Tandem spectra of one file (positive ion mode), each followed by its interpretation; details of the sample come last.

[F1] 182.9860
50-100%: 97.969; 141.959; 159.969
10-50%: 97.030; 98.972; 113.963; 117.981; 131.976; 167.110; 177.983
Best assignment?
Reads as inorganic or metal-containing ion. RT = 2.4 min

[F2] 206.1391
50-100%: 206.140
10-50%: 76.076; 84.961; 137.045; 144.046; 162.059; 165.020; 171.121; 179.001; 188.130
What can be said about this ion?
Ion formula probably C9H20NO4+. Much of the strong signal is not assigned to this ion. RT = 2.4 min

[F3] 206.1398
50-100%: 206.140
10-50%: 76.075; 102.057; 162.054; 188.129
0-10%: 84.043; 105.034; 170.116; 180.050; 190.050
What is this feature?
The ion is C9H20NO4+. RT = 2.4 min

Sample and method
Organism: Homo sapiens
Mass spectrometer: maXis
Study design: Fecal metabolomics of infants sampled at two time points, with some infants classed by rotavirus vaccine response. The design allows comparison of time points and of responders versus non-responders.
Recent antibiotic use: <1 week
Material: stool
Extract: ethanol extraction
Title: CMI - UVA Fecal Metabolomics 10.11.2018
Keywords: CMI, GNPS, Fecal, Metabolomics
